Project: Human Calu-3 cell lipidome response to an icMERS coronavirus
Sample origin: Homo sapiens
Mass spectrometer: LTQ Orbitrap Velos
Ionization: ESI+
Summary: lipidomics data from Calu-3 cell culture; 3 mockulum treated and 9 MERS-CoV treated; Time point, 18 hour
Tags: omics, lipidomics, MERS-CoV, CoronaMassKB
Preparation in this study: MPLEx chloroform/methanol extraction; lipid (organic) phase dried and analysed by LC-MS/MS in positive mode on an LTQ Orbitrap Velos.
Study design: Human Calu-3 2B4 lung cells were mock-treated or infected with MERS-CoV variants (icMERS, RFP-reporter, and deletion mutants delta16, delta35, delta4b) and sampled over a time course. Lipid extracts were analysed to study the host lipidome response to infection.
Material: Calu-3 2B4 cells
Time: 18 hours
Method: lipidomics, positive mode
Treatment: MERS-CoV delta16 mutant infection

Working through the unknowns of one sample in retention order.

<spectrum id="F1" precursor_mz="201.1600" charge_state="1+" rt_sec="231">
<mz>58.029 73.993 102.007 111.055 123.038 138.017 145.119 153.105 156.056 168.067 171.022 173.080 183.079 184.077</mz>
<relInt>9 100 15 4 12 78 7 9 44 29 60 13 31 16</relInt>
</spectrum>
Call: By mass alone: 58.029 C2H4NO+.

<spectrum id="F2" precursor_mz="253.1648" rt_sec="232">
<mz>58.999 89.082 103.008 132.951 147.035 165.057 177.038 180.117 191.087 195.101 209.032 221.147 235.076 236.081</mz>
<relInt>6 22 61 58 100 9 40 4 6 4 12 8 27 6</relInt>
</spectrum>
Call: Composition C11H25O6+; not identified further. A better scan would help confirm this. Much of the strong signal is not assigned to this ion.

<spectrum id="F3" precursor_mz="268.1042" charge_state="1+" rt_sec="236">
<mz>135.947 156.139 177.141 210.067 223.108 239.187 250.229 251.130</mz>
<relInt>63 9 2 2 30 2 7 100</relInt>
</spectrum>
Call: Composition C10H14N5O4+; not identified further. A better scan would help confirm this. Much of the strong signal is not assigned to this ion.

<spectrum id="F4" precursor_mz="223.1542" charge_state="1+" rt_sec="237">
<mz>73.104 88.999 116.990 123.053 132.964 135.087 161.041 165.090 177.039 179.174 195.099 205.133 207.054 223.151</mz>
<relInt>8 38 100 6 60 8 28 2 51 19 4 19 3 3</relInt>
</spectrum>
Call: Composition C10H23O5+; not identified further. A better scan would help confirm this. Much of the strong signal is not assigned to this ion.

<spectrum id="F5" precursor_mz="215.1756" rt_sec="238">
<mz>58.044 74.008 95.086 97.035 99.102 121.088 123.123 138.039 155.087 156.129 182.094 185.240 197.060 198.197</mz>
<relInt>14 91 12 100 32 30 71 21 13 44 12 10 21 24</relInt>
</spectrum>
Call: Composition C11H23N2O2+; not identified further. A better scan would help confirm this. Much of the strong signal is not assigned to this ion.

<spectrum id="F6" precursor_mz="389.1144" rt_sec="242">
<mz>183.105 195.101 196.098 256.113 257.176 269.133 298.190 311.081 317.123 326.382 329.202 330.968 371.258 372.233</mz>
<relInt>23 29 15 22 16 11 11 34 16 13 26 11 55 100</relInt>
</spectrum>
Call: Composition C17H22N2NaO5S+; not identified further. Another ion of the same compound would help confirm this. Much of the strong signal is not assigned to this ion.

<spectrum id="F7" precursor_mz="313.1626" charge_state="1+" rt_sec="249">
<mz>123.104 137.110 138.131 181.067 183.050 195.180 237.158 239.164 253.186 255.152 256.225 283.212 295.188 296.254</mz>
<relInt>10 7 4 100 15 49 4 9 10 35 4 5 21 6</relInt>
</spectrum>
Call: Best ion formula, uncertain: C14H26NaO6+. A better scan would help confirm this. Much of the strong signal is not assigned to this ion.

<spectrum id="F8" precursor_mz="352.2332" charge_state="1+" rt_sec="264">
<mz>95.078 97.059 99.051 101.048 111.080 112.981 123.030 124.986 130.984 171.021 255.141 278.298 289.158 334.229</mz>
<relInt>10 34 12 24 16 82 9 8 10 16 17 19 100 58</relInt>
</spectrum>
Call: Composition C16H34NO7+; not identified further. A better scan would help confirm this. Much of the strong signal is not assigned to this ion.

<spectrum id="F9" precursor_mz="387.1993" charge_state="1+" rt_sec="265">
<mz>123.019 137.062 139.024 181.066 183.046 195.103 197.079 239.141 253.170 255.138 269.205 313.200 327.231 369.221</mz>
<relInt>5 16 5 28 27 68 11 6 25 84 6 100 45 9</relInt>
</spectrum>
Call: Best ion formula, uncertain: C17H32NaO8+. A better scan would help confirm this.

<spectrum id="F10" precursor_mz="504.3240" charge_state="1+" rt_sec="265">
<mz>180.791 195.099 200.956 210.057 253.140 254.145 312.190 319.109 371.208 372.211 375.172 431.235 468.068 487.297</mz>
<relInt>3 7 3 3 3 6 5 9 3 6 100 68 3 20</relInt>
<ion>"" "" "" "" "" "" "" "C17H20O4P+" "" "" "C21H28O4P+" "C25H36O4P+" "" "C29H44O4P+"</ion>
</spectrum>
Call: Best ion formula, uncertain: C29H47NO4P+.
Ranked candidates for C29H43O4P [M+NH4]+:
- CC(C)(C)c1cc2c(c(C(C)(C)C)c1)OP(=O)(O)Oc1c(cc(C(C)(C)C)cc1C(C)(C)C)C2 47%
- other 53%

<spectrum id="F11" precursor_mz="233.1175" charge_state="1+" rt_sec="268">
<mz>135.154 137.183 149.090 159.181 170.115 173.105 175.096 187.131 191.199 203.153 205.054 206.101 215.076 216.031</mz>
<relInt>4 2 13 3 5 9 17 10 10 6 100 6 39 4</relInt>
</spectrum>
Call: Composition C14H17O3+; not identified further. A better scan would help confirm this. Much of the strong signal is not assigned to this ion.

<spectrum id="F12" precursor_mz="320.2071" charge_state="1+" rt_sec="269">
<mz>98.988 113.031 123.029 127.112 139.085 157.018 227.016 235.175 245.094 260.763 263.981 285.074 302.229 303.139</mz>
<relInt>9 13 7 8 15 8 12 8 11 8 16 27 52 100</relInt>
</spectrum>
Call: Best ion formula, uncertain: C15H30NO6+. A better scan would help confirm this. Much of the strong signal is not assigned to this ion.

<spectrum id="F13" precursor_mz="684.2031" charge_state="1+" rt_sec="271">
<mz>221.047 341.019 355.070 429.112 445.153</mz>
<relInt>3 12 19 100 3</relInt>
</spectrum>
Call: Reads as siloxane background ion. A better scan would help confirm this.

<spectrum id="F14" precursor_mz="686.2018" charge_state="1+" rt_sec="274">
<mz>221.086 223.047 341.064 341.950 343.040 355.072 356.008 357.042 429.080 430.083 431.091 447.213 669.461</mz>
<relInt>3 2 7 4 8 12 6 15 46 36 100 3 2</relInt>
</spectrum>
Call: Reads as siloxane background ion. A better scan would help confirm this.

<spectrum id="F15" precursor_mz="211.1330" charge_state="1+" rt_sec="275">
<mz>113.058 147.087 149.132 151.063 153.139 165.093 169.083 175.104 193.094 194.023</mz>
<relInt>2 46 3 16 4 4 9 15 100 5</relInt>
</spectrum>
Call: Composition C12H19O3+; not identified further. A better scan would help confirm this. Much of the strong signal is not assigned to this ion.

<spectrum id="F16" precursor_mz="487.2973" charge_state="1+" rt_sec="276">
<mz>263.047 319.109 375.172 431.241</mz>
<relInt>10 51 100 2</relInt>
<ion>"C13H12O4P+" "C17H20O4P+" "C21H28O4P+" ""</ion>
</spectrum>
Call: Tentatively CC(C)(C)c1cc2c(c(C(C)(C)C)c1)OP(=O)(O)Oc1c(cc(C(C)(C)C)cc1C(C)(C)C)C2 (C29H43O4P, [M+H]+). Class: Organic phosphoric acids and derivatives.
Ranked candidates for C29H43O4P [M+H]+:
- CC(C)(C)c1cc2c(c(C(C)(C)C)c1)OP(=O)(O)Oc1c(cc(C(C)(C)C)cc1C(C)(C)C)C2 54%
- CC(C)(C)c1ccc2c(C(C)(C)C)c1Cc1c(C(C)(C)C)ccc(c1C(C)(C)C)OP(=O)(O)O2 4%
- COP1(=O)Oc2c(cc(C(C)(C)C)cc2C(C)(C)C)-c2cc(C(C)(C)C)cc(C(C)(C)C)c2O1 4%
- CC(C)(C)c1cc2c(c(C(C)(C)C)c1)Cc1c(cc(C(C)(C)C)cc1C(C)(C)C)OP(=O)(O)O2 4%
- other 34%

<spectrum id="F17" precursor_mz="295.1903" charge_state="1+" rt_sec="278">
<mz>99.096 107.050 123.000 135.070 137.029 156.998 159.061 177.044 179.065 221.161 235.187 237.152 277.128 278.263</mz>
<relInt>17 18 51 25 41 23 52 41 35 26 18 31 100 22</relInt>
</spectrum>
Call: Best ion formula, uncertain: C17H27O4+. Much of the strong signal is not assigned to this ion.

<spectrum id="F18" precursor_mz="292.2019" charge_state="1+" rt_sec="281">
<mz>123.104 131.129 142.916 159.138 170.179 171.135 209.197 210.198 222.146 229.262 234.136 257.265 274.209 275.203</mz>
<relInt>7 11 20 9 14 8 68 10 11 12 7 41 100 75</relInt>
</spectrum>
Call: Best ion formula, uncertain: C16H26N3O2+. A better scan would help confirm this.

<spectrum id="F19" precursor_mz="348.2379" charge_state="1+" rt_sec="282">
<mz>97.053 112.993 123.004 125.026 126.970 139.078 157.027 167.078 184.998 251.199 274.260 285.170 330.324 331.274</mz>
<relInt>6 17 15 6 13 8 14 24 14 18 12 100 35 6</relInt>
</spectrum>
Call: Composition C17H34NO6+; not identified further. A better scan would help confirm this.

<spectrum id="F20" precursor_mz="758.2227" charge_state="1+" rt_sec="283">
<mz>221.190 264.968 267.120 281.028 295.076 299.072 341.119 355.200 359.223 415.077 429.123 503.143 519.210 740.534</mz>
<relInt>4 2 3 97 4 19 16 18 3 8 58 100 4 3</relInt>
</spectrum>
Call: Reads as siloxane background ion. A better scan would help confirm this.

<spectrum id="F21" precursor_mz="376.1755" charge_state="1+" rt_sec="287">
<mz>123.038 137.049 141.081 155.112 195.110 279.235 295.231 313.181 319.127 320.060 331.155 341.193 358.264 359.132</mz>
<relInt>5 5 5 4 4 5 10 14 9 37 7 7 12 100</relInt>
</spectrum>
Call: Best ion formula, uncertain: C20H26NO6+. A better scan would help confirm this. Much of the strong signal is not assigned to this ion.

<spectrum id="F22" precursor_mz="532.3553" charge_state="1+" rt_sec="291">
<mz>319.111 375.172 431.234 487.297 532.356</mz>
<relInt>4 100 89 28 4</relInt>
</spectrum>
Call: Candidate ion formulas, none certain: C31H51NO4P+ (score 0.36, explains 73%). Mass differences fit C2H7N to 487.297.

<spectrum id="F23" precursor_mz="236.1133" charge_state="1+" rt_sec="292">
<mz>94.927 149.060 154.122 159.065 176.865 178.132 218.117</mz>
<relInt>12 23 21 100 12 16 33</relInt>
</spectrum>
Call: Likely triacetin, CC(=O)OCC(COC(C)=O)OC(C)=O (C9H14O6, [M+NH4]+).

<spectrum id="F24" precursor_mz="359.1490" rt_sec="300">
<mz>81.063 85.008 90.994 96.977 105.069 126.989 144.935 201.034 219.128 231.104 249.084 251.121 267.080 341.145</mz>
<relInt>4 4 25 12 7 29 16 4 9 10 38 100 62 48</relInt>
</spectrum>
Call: Composition C20H23O6+; not identified further. A better scan would help confirm this. Much of the strong signal is not assigned to this ion.

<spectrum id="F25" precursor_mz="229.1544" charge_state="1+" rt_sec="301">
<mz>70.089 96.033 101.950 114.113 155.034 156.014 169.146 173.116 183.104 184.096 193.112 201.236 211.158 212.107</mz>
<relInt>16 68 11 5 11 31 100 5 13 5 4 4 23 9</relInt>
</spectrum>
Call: Composition C11H21N2O3+; not identified further. A better scan would help confirm this.

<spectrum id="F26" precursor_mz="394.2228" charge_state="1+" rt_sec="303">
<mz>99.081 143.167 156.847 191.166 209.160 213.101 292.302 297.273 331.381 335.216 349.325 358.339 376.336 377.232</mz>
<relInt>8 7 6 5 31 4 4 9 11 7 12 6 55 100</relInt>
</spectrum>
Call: Best ion formula, uncertain: C21H32NO6+. A better scan would help confirm this. Much of the strong signal is not assigned to this ion.

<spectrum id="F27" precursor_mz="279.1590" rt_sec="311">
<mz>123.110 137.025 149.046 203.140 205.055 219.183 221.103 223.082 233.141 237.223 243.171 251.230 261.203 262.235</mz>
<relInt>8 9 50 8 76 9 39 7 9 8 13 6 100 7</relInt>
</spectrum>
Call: Composition C16H23O4+; not identified further. A better scan would help confirm this. Much of the strong signal is not assigned to this ion.

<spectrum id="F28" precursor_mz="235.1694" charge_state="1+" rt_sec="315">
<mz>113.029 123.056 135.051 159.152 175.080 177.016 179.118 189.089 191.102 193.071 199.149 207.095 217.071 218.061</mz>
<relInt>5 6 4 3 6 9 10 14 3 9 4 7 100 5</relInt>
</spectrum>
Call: Best ion formula, uncertain: C15H23O2+. A better scan would help confirm this. Much of the strong signal is not assigned to this ion.

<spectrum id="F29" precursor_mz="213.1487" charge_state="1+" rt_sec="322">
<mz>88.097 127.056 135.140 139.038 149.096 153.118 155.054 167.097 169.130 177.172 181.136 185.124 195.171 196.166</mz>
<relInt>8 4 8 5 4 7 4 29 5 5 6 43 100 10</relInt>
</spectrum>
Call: Composition C12H21O3+; not identified further. A better scan would help confirm this. Much of the strong signal is not assigned to this ion.
